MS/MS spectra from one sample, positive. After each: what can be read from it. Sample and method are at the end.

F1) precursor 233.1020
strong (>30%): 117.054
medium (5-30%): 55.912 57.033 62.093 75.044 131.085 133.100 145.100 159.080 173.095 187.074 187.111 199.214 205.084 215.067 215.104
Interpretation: The ion at 117.054 would be the monomer if this is a proton-bound dimer. Fragments with one fitting formula: 173.095 C12H13O+, 117.054 C5H9O3+, 75.044 C3H7O2+, 57.033 C3H5O+. Ranked ion formulas (unconfirmed): C10H17O6+, score 0.12. Observed at 221 s.

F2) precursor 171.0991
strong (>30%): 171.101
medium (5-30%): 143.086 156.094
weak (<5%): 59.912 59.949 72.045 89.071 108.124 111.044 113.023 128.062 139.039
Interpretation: Fragments with one fitting formula: 111.044 C6H7O2+. Observed at 239 s.

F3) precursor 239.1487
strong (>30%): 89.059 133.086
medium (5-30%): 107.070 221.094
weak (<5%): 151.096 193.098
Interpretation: [M+H]+ of C10H22O6, probably pentaethylene glycol, OCCOCCOCCOCCOCCO. (p = 0.83). Observed at 123 s.
Peaks:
133.086 C6H13O3+
107.070 C4H11O3+
89.059 C4H9O2+
Possible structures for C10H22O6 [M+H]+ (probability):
pentaethylene glycol, OCCOCCOCCOCCOCCO: 0.83
not listed: 0.17

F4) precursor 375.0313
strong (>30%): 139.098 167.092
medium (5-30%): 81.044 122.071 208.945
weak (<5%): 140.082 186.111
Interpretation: Fragments with one fitting formula: 167.092 C7H11N4O+, 139.098 C6H11N4+, 122.071 C6H8N3+, 81.044 C4H5N2+. Observed at 181 s.

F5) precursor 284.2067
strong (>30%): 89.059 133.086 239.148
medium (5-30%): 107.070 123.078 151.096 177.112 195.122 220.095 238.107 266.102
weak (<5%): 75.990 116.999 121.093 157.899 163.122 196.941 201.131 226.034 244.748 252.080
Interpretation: [M+NH4]+ of C12H26O6; best candidate, uncertain: 3,6,9,12,15-Pentaoxaheptadecan-1-ol, CCOCCOCCOCCOCCOCCO. (p = 0.53). Observed at 127 s.
Peaks:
239.148 C10H23O6+ loss of C2H7N
195.122 C8H19O5+ loss of C4H11NO
151.096 C6H15O4+
133.086 C6H13O3+
107.070 C4H11O3+
89.059 C4H9O2+
Possible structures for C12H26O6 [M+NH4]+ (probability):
3,6,9,12,15-Pentaoxaheptadecan-1-ol, CCOCCOCCOCCOCCOCCO: 0.53
not listed: 0.47

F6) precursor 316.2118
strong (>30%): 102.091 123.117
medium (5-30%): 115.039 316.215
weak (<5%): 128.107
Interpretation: Ion C16H30NO5+, likely [M+H]+ of C16H29NO5; structure open. Likely class: Fatty Acyls. (p = 0.90). Observed at 169 s.
Peaks:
316.215 C16H30NO5+ precursor
128.107 C7H14NO+
123.117 C9H15+
115.039 C5H7O3+
102.091 C5H12NO+
Possible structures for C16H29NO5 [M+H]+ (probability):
COC(=O)CCC(=O)OCCN1C(C)(C)CC(O)CC1(C)C: 0.11
CC1(C)CC(OC(=O)CCCC(=O)O)CC(C)(C)N1CCO (in silico): 0.03
COC(=O)CCC(=O)OC1CC(C)(C)N(CCO)C(C)(C)C1 (in silico): 0.03
not listed: 0.83

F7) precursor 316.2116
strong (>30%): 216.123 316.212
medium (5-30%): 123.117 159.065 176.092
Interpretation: [M+H]+ of C16H29NO5; best candidate, uncertain: COC(=O)CCC(=O)OCCN1C(C)(C)CC(O)CC1(C)C. (p = 0.66). Observed at 142 s.
Peaks:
316.212 C16H30NO5+ precursor
216.123 C10H18NO4+
176.092 C7H14NO4+
159.065 C7H11O4+
123.117 C9H15+
Possible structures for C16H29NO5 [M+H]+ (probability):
COC(=O)CCC(=O)OCCN1C(C)(C)CC(O)CC1(C)C: 0.66
C=C(CC(=O)OC)OOCCN1C(C)(C)CC(O)CC1(C)C: 0.06
COC(=O)CCC(=O)OCCN1C(C)(C)CCC(O)C1(C)C: 0.03
not listed: 0.25

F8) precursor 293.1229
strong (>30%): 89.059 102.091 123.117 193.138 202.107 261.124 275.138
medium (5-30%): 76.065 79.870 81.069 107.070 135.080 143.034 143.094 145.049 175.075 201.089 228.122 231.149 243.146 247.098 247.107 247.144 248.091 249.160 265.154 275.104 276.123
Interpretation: Best ion formula, uncertain: C12H21O8+. Observed at 233 s.

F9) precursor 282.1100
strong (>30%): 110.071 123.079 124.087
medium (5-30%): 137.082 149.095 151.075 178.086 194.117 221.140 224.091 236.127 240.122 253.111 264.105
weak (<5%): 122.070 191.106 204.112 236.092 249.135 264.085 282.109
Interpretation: Fragments with one fitting formula: 137.082 C6H9N4+, 124.087 C6H10N3+, 110.071 C5H8N3+. Commonly read as 110.071 (histidine immonium), though other structures fit. Observed at 104 s.

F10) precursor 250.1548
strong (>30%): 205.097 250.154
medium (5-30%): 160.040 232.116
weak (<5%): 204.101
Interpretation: Losses from the precursor: C2H7N to 205.097. Ranked ion formulas (unconfirmed): C13H20N3O2+, score 0.26. Observed at 134 s.

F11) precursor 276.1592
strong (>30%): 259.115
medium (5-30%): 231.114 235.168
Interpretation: Best ion formula, uncertain: C16H22NO3+. A better scan would help confirm this. Much of the strong signal is not assigned to this ion. Observed at 125 s.

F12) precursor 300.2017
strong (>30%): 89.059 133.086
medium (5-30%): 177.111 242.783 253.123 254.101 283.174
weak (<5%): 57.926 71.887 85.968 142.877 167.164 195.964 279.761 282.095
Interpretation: [M+NH4]+ of C12H26O7, probably Hexaethylene glycol, OCCOCCOCCOCCOCCOCCO. A better scan would help confirm this. (p = 0.84). Observed at 209 s.
Peaks:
283.174 C12H27O7+ loss of NH3
133.086 C6H13O3+
89.059 C4H9O2+
Possible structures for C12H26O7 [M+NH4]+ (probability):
Hexaethylene glycol, OCCOCCOCCOCCOCCOCCO: 0.84
not listed: 0.16

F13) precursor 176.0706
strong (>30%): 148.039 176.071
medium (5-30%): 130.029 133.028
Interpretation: [M+H]+ of C10H9NO2; best candidate, uncertain: 2-ethylisoindole-1,3-dione, CCN1C(=O)c2ccccc2C1=O. (p = 0.57). Observed at 211 s.
Peaks:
176.071 C10H10NO2+ precursor
148.039 C8H6NO2+ loss of C2H4
133.028 C8H5O2+ loss of C2H5N
Possible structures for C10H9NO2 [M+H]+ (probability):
2-ethylisoindole-1,3-dione, CCN1C(=O)c2ccccc2C1=O: 0.57
not listed: 0.43

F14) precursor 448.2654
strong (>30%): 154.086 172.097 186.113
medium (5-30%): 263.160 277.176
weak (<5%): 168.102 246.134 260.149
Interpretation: Best ion formula, uncertain: C20H38N3O8+. (p = 0.54). Observed at 204 s.
Peaks:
277.176 C12H25N2O5+
263.160 C11H23N2O5+
260.149 C12H22NO5+
186.113 C9H16NO3+
172.097 C8H14NO3+
154.086 C8H12NO2+

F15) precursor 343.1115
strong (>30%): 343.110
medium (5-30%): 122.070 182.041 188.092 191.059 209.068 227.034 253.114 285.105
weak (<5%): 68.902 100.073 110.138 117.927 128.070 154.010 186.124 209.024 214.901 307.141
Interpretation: Best ion formula, uncertain: C12H20N2NaO8+. A better scan would help confirm this. (p = 0.72). Observed at 119 s.
Peaks:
343.110 C12H20N2NaO8+ precursor
285.105 C10H18N2NaO6+ loss of C2H2O2
188.092 C8H14NO4+
154.010 C4H5NNaO4+
128.070 C6H10NO2+
Possible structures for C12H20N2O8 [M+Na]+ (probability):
O=C(O)CN(CCCCN(CC(=O)O)CC(=O)O)CC(=O)O: 0.23
O=C(O)CCN(CCC(=O)O)CCN(CC(=O)O)CC(=O)O: 0.07
CC(=O)OCCN(CCN(CC(=O)O)CC(=O)O)CC(=O)O: 0.06
not listed: 0.64

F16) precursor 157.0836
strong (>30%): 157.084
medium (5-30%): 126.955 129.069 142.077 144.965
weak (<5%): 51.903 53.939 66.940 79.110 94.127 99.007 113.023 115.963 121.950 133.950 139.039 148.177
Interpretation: Fragments with one fitting formula: 113.023 C5H5O3+, 99.007 C4H3O3+. Observed at 97 s.

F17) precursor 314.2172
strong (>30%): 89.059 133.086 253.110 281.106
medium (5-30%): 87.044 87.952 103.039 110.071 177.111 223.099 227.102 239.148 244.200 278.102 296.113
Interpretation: Ion C13H32NO7+, likely [M+NH4]+ of C13H28O7; structure open. A better scan would help confirm this. (p = 0.92). Observed at 223 s.
Peaks:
239.148 C10H23O6+ loss of C3H9NO
133.086 C6H13O3+
103.039 C4H7O3+
89.059 C4H9O2+
87.044 C4H7O2+
Possible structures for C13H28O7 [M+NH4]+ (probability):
hexaethylene glycol monomethyl ether, COCCOCCOCCOCCOCCOCCO: 0.45
OCCCOCCOCCOCCOCCOCCO: 0.05
not listed: 0.50

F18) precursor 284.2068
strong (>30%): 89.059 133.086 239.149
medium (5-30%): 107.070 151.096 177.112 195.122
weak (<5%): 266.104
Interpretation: [M+NH4]+ of C12H26O6; best candidate, uncertain: 3,6,9,12,15-Pentaoxaheptadecan-1-ol, CCOCCOCCOCCOCCOCCO. (p = 0.54). Observed at 164 s.
Peaks:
239.149 C10H23O6+ loss of C2H7N
195.122 C8H19O5+ loss of C4H11NO
151.096 C6H15O4+
133.086 C6H13O3+
107.070 C4H11O3+
89.059 C4H9O2+
Possible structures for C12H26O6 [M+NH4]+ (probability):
3,6,9,12,15-Pentaoxaheptadecan-1-ol, CCOCCOCCOCCOCCOCCO: 0.54
not listed: 0.46

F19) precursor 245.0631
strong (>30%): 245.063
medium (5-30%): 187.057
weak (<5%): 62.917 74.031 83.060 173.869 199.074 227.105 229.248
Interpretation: Best ion formula, uncertain: C8H14NaO7+. This ion alone may not settle the call. Observed at 112 s.

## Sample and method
Source given for the study: environmental samples
Acquired on: Q Exactive
Preparation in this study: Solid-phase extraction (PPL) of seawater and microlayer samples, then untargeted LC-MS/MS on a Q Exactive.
This injection: setting: seaspray mesocosm; extract: solid-phase extraction (PPL); material: sea surface microlayer
Study: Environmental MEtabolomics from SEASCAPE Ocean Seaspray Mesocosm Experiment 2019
